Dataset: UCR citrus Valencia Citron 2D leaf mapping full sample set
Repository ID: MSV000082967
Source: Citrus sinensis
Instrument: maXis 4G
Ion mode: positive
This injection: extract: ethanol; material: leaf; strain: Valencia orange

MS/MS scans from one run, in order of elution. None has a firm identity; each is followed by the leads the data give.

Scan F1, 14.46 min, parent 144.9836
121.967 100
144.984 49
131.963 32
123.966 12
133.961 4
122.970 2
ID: Ion formula probably C5H2N2NaS+. The call may need more than this one scan. Much of the strong signal is not assigned to this ion.

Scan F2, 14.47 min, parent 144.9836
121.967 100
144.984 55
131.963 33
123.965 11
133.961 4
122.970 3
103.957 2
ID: Ion formula probably C5H2N2NaS+. The call may need more than this one scan. Much of the strong signal is not assigned to this ion.

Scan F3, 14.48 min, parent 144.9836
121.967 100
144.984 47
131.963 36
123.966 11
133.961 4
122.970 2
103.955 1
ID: Ion formula probably C5H2N2NaS+. The call may need more than this one scan. Much of the strong signal is not assigned to this ion.

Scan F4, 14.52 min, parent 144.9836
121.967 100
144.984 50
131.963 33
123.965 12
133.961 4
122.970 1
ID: Reads as inorganic or metal-containing ion. This scan alone may not settle the call. Estimated probability 0.53.

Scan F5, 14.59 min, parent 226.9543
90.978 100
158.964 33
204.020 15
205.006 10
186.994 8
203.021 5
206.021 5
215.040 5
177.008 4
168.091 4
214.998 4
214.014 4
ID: Reads as inorganic or metal-containing ion. Estimated probability 0.80.

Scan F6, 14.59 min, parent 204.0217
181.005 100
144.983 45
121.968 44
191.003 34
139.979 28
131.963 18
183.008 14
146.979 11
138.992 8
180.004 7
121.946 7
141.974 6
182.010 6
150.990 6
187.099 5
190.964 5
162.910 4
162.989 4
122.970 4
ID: Reads as inorganic or metal-containing ion. This scan alone may not settle the call. Estimated probability 0.73.

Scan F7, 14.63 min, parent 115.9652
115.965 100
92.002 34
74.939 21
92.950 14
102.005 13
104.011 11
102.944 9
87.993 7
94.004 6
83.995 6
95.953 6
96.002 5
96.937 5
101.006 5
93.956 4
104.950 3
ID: Reads as inorganic or metal-containing ion. This scan alone may not settle the call. Estimated probability 0.73.

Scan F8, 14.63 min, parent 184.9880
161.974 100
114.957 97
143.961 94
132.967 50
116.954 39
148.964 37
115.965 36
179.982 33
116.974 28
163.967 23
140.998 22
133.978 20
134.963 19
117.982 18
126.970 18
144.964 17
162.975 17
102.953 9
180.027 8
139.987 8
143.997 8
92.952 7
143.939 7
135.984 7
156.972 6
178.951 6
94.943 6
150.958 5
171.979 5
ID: Reads as inorganic or metal-containing ion. Estimated probability 0.80.
